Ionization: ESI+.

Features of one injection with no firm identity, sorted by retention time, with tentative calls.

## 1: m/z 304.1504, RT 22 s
strong (>30%): 86.096 [C5H12N+] 174.039 257.059 304.151 [precursor]
medium (5-30%): 70.065 [C4H8N+] 72.081 [C4H10N+] 84.081 [C5H10N+] 96.044 [C5H6NO+] 101.060 [C5H9O2+] 117.055 [C5H9O3+ (C7H13N3O3 lost)] 143.118 [C7H15N2O+ (C5H7NO5 lost)] 173.128 [C8H17N2O2+ (C4H5NO4 lost)] 187.108 [C8H15N2O3+ (C4H7NO3 lost)] 189.033
Annotation: Likely formula C12H21N3O6 ([M+H]+, ion C12H22N3O6+). A better scan would help confirm this.

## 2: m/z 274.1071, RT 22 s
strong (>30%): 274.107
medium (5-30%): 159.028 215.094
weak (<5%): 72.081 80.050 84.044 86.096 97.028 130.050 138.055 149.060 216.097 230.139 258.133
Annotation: Fragments with one fitting formula: 130.050 C5H8NO3+, 80.050 C5H6N+.

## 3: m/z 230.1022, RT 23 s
strong (>30%): 81.034 [C5H5O+ (C5H11NO4 lost)] 114.066 230.102 [precursor]
medium (5-30%): 70.065 [C4H8N+ (C6H8O5 lost)] 86.096 [C5H12N+ (C5H4O5 lost)] 90.055 [C3H8NO2+ (C7H8O3 lost)] 98.060 [C5H8NO+ (C5H8O4 lost)] 100.076 [C5H10NO+ (C5H6O4 lost)] 101.060 [C5H9O2+ (C5H7NO3 lost)] 140.071 [C7H10NO2+ (C3H6O3 lost)] 152.071 [C8H10NO2+ (C2H6O3 lost)] 182.081 [C9H12NO3+ (CH4O2 lost)] 211.108 212.092 [C10H14NO4+ (H2O lost)]
Annotation: Tentative composition C10H16NO5+.
